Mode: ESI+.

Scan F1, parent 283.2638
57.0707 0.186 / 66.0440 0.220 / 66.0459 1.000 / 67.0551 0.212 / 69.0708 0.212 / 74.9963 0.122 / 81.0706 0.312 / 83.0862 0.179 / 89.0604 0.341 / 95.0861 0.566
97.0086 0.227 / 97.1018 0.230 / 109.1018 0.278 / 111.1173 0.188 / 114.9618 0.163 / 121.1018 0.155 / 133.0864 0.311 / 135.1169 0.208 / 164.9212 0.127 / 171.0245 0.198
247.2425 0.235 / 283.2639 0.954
C18H35O2+; most likely C18H34O2 as [M+H]+. No structure assigned. The spectrum may be mixed. Elutes at 34.6 min. Energy setting: 27.5.
Annotated peaks: 283.2639: C18H35O2+ (precursor) | 247.2425: C18H31+ loss of 2 H2O | 135.1169: C10H15+ | 121.1018: C9H13+ | 111.1173: C8H15+ | 109.1018: C8H13+ | 97.1018: C7H13+ | 95.0861: C7H11+ | 83.0862: C6H11+ | 81.0706: C6H9+ | 69.0708: C5H9+ | 67.0551: C5H7+ | 57.0707: C4H9+

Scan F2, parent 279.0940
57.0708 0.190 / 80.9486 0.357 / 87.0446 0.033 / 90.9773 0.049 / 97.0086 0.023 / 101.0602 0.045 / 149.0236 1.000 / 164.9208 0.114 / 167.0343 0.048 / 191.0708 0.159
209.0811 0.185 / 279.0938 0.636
Tentative composition C18H16OP+. Some main peaks are unassigned, so the spectrum may be mixed. The spectrum may be mixed. Elutes at 34.6 min. Energy setting: 27.5.

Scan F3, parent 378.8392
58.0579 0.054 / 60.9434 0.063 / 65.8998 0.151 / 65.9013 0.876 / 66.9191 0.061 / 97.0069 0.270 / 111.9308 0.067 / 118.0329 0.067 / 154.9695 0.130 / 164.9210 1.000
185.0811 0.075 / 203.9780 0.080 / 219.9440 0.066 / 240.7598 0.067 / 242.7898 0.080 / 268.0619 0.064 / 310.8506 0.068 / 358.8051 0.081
Likely inorganic or metal-containing ion. Elutes at 34.6 min. Energy setting: 27.5.

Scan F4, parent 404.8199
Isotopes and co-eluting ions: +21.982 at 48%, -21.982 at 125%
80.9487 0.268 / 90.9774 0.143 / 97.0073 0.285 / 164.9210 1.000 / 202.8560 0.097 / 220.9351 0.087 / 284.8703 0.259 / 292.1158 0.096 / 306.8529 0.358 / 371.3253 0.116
Likely inorganic or metal-containing ion. Elutes at 34.6 min. Energy setting: 27.5.

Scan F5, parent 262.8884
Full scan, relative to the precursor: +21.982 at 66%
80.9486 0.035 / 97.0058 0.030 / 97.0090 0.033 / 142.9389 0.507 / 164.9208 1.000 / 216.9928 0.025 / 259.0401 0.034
Likely inorganic or metal-containing ion. Elutes at 34.7 min. Energy setting: 27.5.

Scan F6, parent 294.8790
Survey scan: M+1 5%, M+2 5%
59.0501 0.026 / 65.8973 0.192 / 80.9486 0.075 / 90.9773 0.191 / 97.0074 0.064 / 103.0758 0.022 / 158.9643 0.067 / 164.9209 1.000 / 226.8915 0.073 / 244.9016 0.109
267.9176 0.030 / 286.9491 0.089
Likely inorganic or metal-containing ion. Elutes at 34.7 min. Energy setting: 27.5.

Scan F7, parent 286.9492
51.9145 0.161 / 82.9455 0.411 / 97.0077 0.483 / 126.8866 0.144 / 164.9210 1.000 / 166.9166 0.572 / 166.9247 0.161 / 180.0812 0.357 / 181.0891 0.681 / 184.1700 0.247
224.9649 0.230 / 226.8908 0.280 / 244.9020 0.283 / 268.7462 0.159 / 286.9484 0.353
Likely inorganic or metal-containing ion. A better scan would help confirm this. The spectrum may be mixed. Elutes at 34.7 min. Energy setting: 27.5.

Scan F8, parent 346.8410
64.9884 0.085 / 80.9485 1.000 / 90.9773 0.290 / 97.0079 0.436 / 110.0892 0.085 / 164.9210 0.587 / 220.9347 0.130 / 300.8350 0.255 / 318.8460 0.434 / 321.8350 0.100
Likely inorganic or metal-containing ion. The spectrum may be mixed. Elutes at 34.7 min. Energy setting: 27.5.

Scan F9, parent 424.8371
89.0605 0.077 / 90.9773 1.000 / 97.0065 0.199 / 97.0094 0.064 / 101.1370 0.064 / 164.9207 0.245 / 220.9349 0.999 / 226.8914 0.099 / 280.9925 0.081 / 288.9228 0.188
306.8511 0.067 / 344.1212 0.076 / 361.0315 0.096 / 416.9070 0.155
Likely inorganic or metal-containing ion. The spectrum may be mixed. Elutes at 34.7 min. Energy setting: 27.5.

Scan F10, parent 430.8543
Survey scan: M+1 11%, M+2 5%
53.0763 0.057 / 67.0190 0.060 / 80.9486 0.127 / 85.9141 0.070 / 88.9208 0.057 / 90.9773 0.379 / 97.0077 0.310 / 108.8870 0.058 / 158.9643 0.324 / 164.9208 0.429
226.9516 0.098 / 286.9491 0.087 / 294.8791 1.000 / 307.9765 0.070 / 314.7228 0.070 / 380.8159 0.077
Likely inorganic or metal-containing ion. Elutes at 34.7 min. Energy setting: 27.5.

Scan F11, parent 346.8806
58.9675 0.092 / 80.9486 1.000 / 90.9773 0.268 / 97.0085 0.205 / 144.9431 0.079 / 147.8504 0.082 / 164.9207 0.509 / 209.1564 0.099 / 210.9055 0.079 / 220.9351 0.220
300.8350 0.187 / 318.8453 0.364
Likely inorganic or metal-containing ion. The spectrum may be mixed. Elutes at 34.7 min. Energy setting: 27.5.

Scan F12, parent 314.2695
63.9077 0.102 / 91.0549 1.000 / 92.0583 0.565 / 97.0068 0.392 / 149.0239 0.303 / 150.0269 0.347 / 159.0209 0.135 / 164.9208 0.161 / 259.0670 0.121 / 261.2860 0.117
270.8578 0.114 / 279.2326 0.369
A weak lead: FA 18:2;O, C18H32O3, [M+NH4]+. Some main peaks are unassigned, so the spectrum may be mixed. The spectrum may be mixed. Elutes at 34.7 min. Energy setting: 27.5.

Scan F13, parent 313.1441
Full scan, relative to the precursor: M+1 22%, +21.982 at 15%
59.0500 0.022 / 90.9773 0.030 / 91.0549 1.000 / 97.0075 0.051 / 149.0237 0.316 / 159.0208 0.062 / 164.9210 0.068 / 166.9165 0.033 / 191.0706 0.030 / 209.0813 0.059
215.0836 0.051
Likely Benzyl butyl phthalate, CCCCOC(=O)c1ccccc1C(=O)OCc1ccccc1 or a close isomer (C19H20O4, [M+H]+). Elutes at 34.7 min. Energy setting: 27.5.
Possible structures for C19H20O4 [M+H]+ (probability): Benzyl butyl phthalate, CCCCOC(=O)c1ccccc1C(=O)OCc1ccccc1 82% | something else 18%
Annotated peaks: 209.0813: C11H13O4+ | 149.0237: C8H5O3+ | 91.0549: C7H7+

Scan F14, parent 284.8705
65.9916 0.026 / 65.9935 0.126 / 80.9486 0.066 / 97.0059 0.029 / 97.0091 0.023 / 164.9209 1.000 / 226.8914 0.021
Likely inorganic or metal-containing ion. The spectrum may be mixed. Elutes at 34.8 min. Energy setting: 27.5.

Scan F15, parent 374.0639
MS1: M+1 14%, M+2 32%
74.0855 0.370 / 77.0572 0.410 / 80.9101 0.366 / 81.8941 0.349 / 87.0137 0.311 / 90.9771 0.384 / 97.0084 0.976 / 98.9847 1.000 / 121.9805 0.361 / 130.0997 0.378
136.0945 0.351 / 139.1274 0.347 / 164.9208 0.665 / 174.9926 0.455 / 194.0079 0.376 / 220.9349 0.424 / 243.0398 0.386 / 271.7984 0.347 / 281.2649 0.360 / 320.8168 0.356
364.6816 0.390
Likely inorganic or metal-containing ion. A better scan would help confirm this. Elutes at 34.8 min. Energy setting: 27.5.

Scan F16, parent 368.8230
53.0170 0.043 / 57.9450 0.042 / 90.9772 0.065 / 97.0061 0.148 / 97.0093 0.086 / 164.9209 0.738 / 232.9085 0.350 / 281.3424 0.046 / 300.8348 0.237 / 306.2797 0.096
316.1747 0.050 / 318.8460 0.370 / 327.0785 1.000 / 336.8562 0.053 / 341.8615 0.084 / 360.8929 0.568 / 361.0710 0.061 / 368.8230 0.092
Likely inorganic or metal-containing ion. The spectrum may be mixed. Elutes at 34.8 min. Energy setting: 27.5.

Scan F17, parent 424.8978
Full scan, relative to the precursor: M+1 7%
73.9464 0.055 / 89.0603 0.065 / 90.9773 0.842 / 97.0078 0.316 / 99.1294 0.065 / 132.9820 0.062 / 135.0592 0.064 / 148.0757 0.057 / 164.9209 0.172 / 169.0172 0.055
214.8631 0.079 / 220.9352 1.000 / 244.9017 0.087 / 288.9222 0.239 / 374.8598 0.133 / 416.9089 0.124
Likely inorganic or metal-containing ion. Elutes at 34.8 min. Energy setting: 27.5.

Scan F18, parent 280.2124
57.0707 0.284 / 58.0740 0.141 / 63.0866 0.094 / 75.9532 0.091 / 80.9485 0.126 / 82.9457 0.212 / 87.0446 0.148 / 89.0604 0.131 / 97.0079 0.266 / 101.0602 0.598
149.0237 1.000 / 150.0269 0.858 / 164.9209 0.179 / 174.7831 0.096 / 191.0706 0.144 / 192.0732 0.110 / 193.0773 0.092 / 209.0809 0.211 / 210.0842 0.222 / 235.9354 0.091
Tentative composition C13H30NO5+. The spectrum may be mixed. Elutes at 34.8 min. Energy setting: 27.5.

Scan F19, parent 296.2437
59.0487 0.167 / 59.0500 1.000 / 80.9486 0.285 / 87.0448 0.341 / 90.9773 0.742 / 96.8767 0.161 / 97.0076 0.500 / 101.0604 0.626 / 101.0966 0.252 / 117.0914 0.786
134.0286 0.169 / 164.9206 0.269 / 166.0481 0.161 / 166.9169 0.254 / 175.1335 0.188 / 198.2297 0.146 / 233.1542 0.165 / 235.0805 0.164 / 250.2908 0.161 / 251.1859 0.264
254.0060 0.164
Tentative composition C14H34NO5+. This spectrum alone may not be enough to confirm it. The spectrum may be mixed. Elutes at 34.8 min. Energy setting: 27.5.

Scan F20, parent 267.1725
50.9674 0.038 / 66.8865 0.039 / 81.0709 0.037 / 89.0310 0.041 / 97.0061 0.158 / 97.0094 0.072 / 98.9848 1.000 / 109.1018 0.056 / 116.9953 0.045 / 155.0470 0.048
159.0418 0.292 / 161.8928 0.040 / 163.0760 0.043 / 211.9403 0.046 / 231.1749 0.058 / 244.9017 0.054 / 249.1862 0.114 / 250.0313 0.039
Low-mass fragments fit 109.1018 C8H13+. Formula: undetermined. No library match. The spectrum may be mixed. Elutes at 34.8 min. Energy setting: 27.5.

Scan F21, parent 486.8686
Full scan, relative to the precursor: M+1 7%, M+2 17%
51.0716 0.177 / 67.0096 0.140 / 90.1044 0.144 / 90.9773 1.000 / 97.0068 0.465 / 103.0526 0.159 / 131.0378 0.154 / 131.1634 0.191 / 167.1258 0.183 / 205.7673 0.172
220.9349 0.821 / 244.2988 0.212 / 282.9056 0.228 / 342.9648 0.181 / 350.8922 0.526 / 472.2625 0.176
Likely inorganic or metal-containing ion. Elutes at 34.8 min. Energy setting: 27.5.

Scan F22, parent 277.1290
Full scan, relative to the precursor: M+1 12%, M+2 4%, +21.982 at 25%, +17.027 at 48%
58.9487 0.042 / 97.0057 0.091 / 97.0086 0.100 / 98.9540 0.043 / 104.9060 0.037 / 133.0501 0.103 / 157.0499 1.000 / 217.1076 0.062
[M+H]+ of C12H20O7, probably Triethyl citrate, CCOC(=O)CC(O)(CC(=O)OCC)C(=O)OCC. Elutes at 34.8 min. Energy setting: 27.5.
Possible structures for C12H20O7 [M+H]+ (probability): Triethyl citrate, CCOC(=O)CC(O)(CC(=O)OCC)C(=O)OCC 84% | something else 16%
Annotated peaks: 217.1076: C10H17O5+ loss of C2H4O2 | 157.0499: C7H9O4+ | 133.0501: C5H9O4+

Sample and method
Sample origin: Homo sapiens
MS platform: Thermo Q Exactive Orbitrap
Study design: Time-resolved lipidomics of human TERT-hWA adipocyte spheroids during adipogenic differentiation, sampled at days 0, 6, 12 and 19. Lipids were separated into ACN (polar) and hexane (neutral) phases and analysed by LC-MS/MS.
Sample: treatment: adipogenic differentiation cocktail; time: day 19; material: Adipocyte spheroids; strain: TERT-hWA; extract: hexane phase; method: hexane phase; reversed phase C18; positive mode
Dataset: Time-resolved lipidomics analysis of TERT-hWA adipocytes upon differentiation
